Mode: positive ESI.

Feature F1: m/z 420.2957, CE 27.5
m_z = 67.0551; RelativeIntensity = 646; annotation = C5H7+
m_z = 79.0549; RelativeIntensity = 307; annotation = C6H7+
m_z = 81.0341; RelativeIntensity = 206; annotation = C5H5O+
m_z = 81.0706; RelativeIntensity = 793; annotation = C6H9+
m_z = 91.0546; RelativeIntensity = 273; annotation = C7H7+
m_z = 93.0705; RelativeIntensity = 398; annotation = C7H9+
m_z = 95.0861; RelativeIntensity = 340; annotation = C7H11+
m_z = 107.0859; RelativeIntensity = 278; annotation = C8H11+
m_z = 109.1015; RelativeIntensity = 216; annotation = C8H13+
m_z = 149.1326; RelativeIntensity = 207; annotation = C11H17+
m_z = 159.1169; RelativeIntensity = 245; annotation = C12H15+
m_z = 223.1333; RelativeIntensity = 289; annotation = C13H19O3+
m_z = 229.1434; RelativeIntensity = 321; annotation = C12H21O4+
m_z = 241.1434; RelativeIntensity = 477
m_z = 269.1746; RelativeIntensity = 999
m_z = 275.2010; RelativeIntensity = 337; annotation = C18H27O2+
m_z = 349.2373; RelativeIntensity = 331; annotation = C21H33O4+ (loss of H9NO3)
m_z = 367.2479; RelativeIntensity = 322; annotation = C21H35O5+ (loss of 2 H2O + NH3)
Assignment: Ion C21H42NO7+, likely [M+NH4]+ of C21H38O7; structure open.

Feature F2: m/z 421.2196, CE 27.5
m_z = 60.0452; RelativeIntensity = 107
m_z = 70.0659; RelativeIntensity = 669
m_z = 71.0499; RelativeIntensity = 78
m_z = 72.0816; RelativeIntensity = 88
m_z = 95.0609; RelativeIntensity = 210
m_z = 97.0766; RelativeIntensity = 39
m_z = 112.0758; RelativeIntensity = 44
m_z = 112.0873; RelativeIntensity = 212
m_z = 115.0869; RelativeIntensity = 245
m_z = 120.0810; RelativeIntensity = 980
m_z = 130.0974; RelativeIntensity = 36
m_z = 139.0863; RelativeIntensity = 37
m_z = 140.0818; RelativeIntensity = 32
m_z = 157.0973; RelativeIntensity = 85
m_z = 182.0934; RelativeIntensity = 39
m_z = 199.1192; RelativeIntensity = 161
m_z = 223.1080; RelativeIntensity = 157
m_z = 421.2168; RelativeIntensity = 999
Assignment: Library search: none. No formula scored well. Low-mass fragments fit 157.0973 C7H13N2O2+, 120.0810 C8H10N+, 115.0869 C5H11N2O+, 112.0873 C5H10N3+, 95.0609 C5H7N2+. Commonly read as 120.0810 (phenylalanine immonium), though other structures fit.

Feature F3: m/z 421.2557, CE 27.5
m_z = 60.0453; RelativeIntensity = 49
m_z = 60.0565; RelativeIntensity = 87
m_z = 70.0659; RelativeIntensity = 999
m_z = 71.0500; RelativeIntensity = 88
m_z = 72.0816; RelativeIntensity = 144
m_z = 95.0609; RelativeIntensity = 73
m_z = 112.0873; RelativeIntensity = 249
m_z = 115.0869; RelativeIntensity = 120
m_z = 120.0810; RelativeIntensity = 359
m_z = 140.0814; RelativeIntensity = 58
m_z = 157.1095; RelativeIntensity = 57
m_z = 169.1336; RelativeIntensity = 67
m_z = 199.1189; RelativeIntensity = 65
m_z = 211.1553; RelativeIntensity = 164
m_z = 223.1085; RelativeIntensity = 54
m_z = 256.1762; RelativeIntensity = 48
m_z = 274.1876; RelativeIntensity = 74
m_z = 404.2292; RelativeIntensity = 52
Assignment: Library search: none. No formula scored well. Low-mass fragments fit 169.1336 C9H17N2O+, 120.0810 C8H10N+, 115.0869 C5H11N2O+, 112.0873 C5H10N3+, 95.0609 C5H7N2+. Commonly read as 120.0810 (phenylalanine immonium), though other structures fit.

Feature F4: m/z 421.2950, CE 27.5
m_z = 55.0551; RelativeIntensity = 169; annotation = C4H7+
m_z = 67.0550; RelativeIntensity = 290; annotation = C5H7+
m_z = 69.0707; RelativeIntensity = 350; annotation = C5H9+
m_z = 79.0549; RelativeIntensity = 179; annotation = C6H7+
m_z = 81.0705; RelativeIntensity = 371; annotation = C6H9+
m_z = 93.0705; RelativeIntensity = 294; annotation = C7H9+
m_z = 95.0861; RelativeIntensity = 301; annotation = C7H11+
m_z = 107.0860; RelativeIntensity = 326; annotation = C8H11+
m_z = 109.0651; RelativeIntensity = 205; annotation = C7H9O+
m_z = 123.0808; RelativeIntensity = 163; annotation = C8H11O+
m_z = 135.0805; RelativeIntensity = 511; annotation = C9H11O+
m_z = 135.1170; RelativeIntensity = 158; annotation = C10H15+
m_z = 137.0600; RelativeIntensity = 211; annotation = C8H9O2+
m_z = 177.1275; RelativeIntensity = 197; annotation = C12H17O+
m_z = 305.2472; RelativeIntensity = 941; annotation = C20H33O2+
m_z = 319.2633; RelativeIntensity = 296; annotation = C21H35O2+
m_z = 347.2580; RelativeIntensity = 999; annotation = C22H35O3+ (loss of C3H6O2)
m_z = 421.2948; RelativeIntensity = 962; annotation = precursor
Assignment: Tentative composition C25H41O5+.

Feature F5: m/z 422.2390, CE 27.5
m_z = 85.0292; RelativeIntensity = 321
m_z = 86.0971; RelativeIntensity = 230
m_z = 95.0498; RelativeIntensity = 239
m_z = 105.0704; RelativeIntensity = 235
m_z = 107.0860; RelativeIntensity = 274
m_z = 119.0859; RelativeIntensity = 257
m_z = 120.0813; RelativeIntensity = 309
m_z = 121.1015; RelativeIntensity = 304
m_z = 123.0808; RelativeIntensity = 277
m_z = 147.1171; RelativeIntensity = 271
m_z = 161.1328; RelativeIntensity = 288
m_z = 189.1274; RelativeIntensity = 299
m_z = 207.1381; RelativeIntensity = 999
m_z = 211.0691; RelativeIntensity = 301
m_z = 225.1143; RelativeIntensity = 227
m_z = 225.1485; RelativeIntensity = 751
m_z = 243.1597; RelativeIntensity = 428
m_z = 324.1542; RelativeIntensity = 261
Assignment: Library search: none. Tentative formulas, best first: C19H36NO9+ (score 0.74, explains 82%); C20H40NO4S2+ (score 0.24, explains 82%). Under C19H36NO9+: assigned ions: 243.1597 C13H23O4+, 225.1485 C13H21O3+, 207.1381 C13H19O2+, 189.1274 C13H17O+, 161.1328 C12H17+, 147.1171 C11H15+, 123.0808 C8H11O+, 121.1015 C9H13+, 119.0859 C9H11+, 107.0860 C8H11+, 105.0704 C8H9+, 95.0498 C6H7O+, 85.0292 C4H5O2+.

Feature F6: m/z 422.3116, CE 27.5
m_z = 55.0550; RelativeIntensity = 127; annotation = C4H7+
m_z = 57.0344; RelativeIntensity = 112; annotation = C3H5O+
m_z = 67.0551; RelativeIntensity = 378; annotation = C5H7+
m_z = 69.0707; RelativeIntensity = 122; annotation = C5H9+
m_z = 79.0549; RelativeIntensity = 187; annotation = C6H7+
m_z = 81.0706; RelativeIntensity = 470; annotation = C6H9+
m_z = 83.0861; RelativeIntensity = 144; annotation = C6H11+
m_z = 91.0547; RelativeIntensity = 140; annotation = C7H7+
m_z = 93.0704; RelativeIntensity = 327; annotation = C7H9+
m_z = 95.0864; RelativeIntensity = 161; annotation = C7H11+
m_z = 107.0858; RelativeIntensity = 168; annotation = C8H11+
m_z = 149.1326; RelativeIntensity = 174; annotation = C11H17+
m_z = 159.1171; RelativeIntensity = 142; annotation = C12H15+
m_z = 177.1280; RelativeIntensity = 163; annotation = C12H17O+
m_z = 269.1747; RelativeIntensity = 999
m_z = 277.2176; RelativeIntensity = 97
m_z = 351.2517; RelativeIntensity = 185
m_z = 369.2633; RelativeIntensity = 116; annotation = C21H37O5+ (loss of 2 H2O + NH3)
Assignment: Ion formula C21H44NO7+; adduct and structure open.

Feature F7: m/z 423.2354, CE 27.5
m_z = 67.0551; RelativeIntensity = 6; annotation = C5H7+
m_z = 69.9744; RelativeIntensity = 9
m_z = 95.0862; RelativeIntensity = 5; annotation = C7H11+
m_z = 169.0477; RelativeIntensity = 5; annotation = C6H10NaO4+
m_z = 171.1164; RelativeIntensity = 5; annotation = C13H15+
m_z = 299.1458; RelativeIntensity = 7
m_z = 423.2353; RelativeIntensity = 999; annotation = precursor
Assignment: Tentative composition C21H36NaO7+.

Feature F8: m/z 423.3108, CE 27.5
m_z = 55.0551; RelativeIntensity = 58; annotation = C4H7+
m_z = 67.0551; RelativeIntensity = 61; annotation = C5H7+
m_z = 69.0706; RelativeIntensity = 73; annotation = C5H9+
m_z = 71.0863; RelativeIntensity = 51; annotation = C5H11+
m_z = 81.0706; RelativeIntensity = 104; annotation = C6H9+
m_z = 93.0705; RelativeIntensity = 69; annotation = C7H9+
m_z = 95.0860; RelativeIntensity = 110; annotation = C7H11+
m_z = 107.0860; RelativeIntensity = 68; annotation = C8H11+
m_z = 109.0651; RelativeIntensity = 110; annotation = C7H9O+
m_z = 109.1015; RelativeIntensity = 46; annotation = C8H13+
m_z = 119.0858; RelativeIntensity = 59; annotation = C9H11+
m_z = 121.1015; RelativeIntensity = 41; annotation = C9H13+
m_z = 123.0807; RelativeIntensity = 298; annotation = C8H11O+
m_z = 135.0808; RelativeIntensity = 83; annotation = C9H11O+
m_z = 179.1431; RelativeIntensity = 467; annotation = C12H19O+
m_z = 331.2631; RelativeIntensity = 283; annotation = C22H35O2+ (loss of C3H8O3)
m_z = 349.2747; RelativeIntensity = 69; annotation = C22H37O3+ (loss of C3H6O2)
m_z = 423.3107; RelativeIntensity = 999; annotation = precursor
Assignment: Ion C25H43O5+, likely [M+H]+ of C25H42O5; structure open.
Possible structures for C25H42O5 [M+H]+ (probability): CCCCCc1oc(C=CCCCCCCCCC(=O)OCC(O)CO)c(C)c1C (in silico) 0.16; not listed 0.84

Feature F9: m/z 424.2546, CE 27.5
m_z = 55.0551; RelativeIntensity = 48; annotation = C4H7+
m_z = 69.0707; RelativeIntensity = 83; annotation = C5H9+
m_z = 71.0863; RelativeIntensity = 129; annotation = C5H11+
m_z = 81.0706; RelativeIntensity = 50; annotation = C6H9+
m_z = 83.0862; RelativeIntensity = 52; annotation = C6H11+
m_z = 85.0290; RelativeIntensity = 36
m_z = 85.0654; RelativeIntensity = 76; annotation = C5H9O+
m_z = 99.0809; RelativeIntensity = 116; annotation = C6H11O+
m_z = 111.0808; RelativeIntensity = 714; annotation = C7H11O+
m_z = 123.1171; RelativeIntensity = 38
m_z = 147.1171; RelativeIntensity = 34
m_z = 155.1431; RelativeIntensity = 968; annotation = C10H19O+
m_z = 156.1466; RelativeIntensity = 33
m_z = 183.1380; RelativeIntensity = 999; annotation = C11H19O2+
m_z = 184.1418; RelativeIntensity = 37
m_z = 201.1485; RelativeIntensity = 505; annotation = C11H21O3+
m_z = 227.1640; RelativeIntensity = 40; annotation = C13H23O3+
m_z = 245.1745; RelativeIntensity = 53; annotation = C13H25O4+
Assignment: Ion C19H38NO9+, likely [M+NH4]+ of C19H34O9; structure open.

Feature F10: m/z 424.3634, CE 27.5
m_z = 55.0550; RelativeIntensity = 52; annotation = C4H7+
m_z = 57.0708; RelativeIntensity = 655; annotation = C4H9+
m_z = 69.0707; RelativeIntensity = 75; annotation = C5H9+
m_z = 71.0863; RelativeIntensity = 521; annotation = C5H11+
m_z = 85.1018; RelativeIntensity = 309; annotation = C6H13+
m_z = 89.0603; RelativeIntensity = 999
m_z = 97.1017; RelativeIntensity = 57; annotation = C7H13+
m_z = 99.1173; RelativeIntensity = 56; annotation = C7H15+
m_z = 107.0708; RelativeIntensity = 39
m_z = 111.1176; RelativeIntensity = 39
m_z = 113.1329; RelativeIntensity = 47; annotation = C8H17+
m_z = 133.0861; RelativeIntensity = 599
m_z = 151.0964; RelativeIntensity = 48; annotation = C6H15O4+
m_z = 177.1121; RelativeIntensity = 194
m_z = 195.1223; RelativeIntensity = 46; annotation = C8H19O5+
m_z = 239.1487; RelativeIntensity = 470; annotation = C10H23O6+
m_z = 257.2483; RelativeIntensity = 54
m_z = 407.3370; RelativeIntensity = 576; annotation = C22H47O6+ (loss of NH3)
Assignment: [M+NH4]+ of C22H46O6; a weak lead is Laureth-5, CCCCCCCCCCCCOCCOCCOCCOCCOCCO or something close to it. Class: Organooxygen compounds.
Possible structures for C22H46O6 [M+NH4]+ (probability): Laureth-5, CCCCCCCCCCCCOCCOCCOCCOCCOCCO 0.68; CCCCCC(C)CCCCCOCCOCCOCCOCCOCCO 0.07; CCCCCCCCC(C)CCOCCOCCOCCOCCOCCO 0.06; CCCCCCC(C)CCCCOCCOCCOCCOCCOCCO 0.03; not listed 0.16

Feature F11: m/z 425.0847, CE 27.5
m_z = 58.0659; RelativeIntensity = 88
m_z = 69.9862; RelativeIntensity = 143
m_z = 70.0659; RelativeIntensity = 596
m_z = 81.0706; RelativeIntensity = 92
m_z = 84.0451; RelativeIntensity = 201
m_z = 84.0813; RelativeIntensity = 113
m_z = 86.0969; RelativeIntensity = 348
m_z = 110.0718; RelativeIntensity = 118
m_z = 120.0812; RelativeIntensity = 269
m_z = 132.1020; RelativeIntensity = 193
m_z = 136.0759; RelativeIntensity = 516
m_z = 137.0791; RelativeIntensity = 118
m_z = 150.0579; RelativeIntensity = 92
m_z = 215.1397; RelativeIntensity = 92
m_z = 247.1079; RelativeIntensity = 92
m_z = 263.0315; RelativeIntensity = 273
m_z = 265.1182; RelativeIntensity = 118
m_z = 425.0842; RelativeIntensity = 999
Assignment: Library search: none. No formula scored well. Neutral losses: C6H10O5 to 263.0315. Low-mass fragments fit 136.0759 C8H10NO+, 132.1020 C6H14NO2+, 120.0812 C8H10N+, 110.0718 C5H8N3+, 86.0969 C5H12N+, 84.0813 C5H10N+. Commonly read as 136.0759 (tyrosine immonium), 120.0812 (phenylalanine immonium), 110.0718 (histidine immonium), though other structures fit.

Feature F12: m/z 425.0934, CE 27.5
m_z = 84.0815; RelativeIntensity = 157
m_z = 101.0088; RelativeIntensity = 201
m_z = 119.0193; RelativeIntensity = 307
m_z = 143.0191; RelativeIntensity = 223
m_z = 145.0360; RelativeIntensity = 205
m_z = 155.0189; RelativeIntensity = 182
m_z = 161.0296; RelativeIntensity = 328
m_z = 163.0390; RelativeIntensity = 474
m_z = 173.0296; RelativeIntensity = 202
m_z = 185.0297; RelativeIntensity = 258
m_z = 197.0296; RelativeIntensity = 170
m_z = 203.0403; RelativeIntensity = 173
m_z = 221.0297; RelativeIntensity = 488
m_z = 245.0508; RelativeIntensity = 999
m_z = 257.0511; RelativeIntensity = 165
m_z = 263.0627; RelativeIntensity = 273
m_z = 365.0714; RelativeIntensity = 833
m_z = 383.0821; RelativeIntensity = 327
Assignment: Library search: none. No formula scored well. Neutral losses: C2H2O to 383.0821.

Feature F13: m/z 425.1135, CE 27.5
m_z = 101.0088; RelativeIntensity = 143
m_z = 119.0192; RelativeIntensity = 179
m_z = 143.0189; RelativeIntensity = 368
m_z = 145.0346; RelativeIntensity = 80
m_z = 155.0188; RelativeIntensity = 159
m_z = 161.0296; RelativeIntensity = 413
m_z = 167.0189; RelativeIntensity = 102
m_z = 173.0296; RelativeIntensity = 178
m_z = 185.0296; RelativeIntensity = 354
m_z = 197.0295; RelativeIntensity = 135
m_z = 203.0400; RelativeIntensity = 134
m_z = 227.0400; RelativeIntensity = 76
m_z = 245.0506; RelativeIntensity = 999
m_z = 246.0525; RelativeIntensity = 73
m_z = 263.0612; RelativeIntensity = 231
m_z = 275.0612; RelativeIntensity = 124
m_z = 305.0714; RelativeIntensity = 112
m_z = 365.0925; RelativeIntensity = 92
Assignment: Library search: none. No formula scored well. Neutral losses: C6H10O5 to 263.0612, C6H12O6 to 245.0506, C12H20O10 to 101.0088.

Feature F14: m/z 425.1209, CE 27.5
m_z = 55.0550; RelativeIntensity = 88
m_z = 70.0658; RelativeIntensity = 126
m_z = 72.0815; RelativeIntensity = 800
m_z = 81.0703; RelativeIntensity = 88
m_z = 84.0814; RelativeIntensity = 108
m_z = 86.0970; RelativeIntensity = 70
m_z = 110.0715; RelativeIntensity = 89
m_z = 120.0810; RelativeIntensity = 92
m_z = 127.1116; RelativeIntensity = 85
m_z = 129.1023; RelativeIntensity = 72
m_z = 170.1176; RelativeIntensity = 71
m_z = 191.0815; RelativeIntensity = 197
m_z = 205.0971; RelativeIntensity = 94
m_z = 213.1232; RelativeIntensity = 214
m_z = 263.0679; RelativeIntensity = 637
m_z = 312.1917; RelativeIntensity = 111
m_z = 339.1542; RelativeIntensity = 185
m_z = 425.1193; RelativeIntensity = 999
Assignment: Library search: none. No formula scored well. Neutral losses: C6H10O5 to 263.0679. Low-mass fragments fit 170.1176 C9H16NO2+, 129.1023 C6H13N2O+, 127.1116 C8H15O+, 120.0810 C8H10N+, 110.0715 C5H8N3+, 86.0970 C5H12N+, 84.0814 C5H10N+, 81.0703 C6H9+.

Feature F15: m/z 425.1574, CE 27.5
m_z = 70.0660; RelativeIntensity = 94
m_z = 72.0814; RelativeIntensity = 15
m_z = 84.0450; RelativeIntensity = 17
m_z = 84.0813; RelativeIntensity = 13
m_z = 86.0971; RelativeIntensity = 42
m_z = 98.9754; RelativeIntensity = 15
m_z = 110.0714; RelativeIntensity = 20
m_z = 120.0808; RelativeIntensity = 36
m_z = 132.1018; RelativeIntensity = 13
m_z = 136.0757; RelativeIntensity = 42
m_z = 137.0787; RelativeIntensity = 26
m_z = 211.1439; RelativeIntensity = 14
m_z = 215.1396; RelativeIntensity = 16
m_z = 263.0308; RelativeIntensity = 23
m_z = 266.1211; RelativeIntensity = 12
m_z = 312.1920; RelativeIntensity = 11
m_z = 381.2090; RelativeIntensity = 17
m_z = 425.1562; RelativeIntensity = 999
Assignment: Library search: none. No formula scored well. Low-mass fragments fit 136.0757 C8H10NO+, 132.1018 C6H14NO2+, 120.0808 C8H10N+, 110.0714 C5H8N3+, 86.0971 C5H12N+, 84.0813 C5H10N+, 84.0450 C4H6NO+, 72.0814 C4H10N+. Commonly read as 136.0757 (tyrosine immonium), 120.0808 (phenylalanine immonium), 110.0714 (histidine immonium), though other structures fit.

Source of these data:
Organism listed for the study: Pinellia ternata
Mass spectrometer: Q Exactive
Data set: Reference metabolome of Pinellia ternata, several tissues, redundant spectra removed
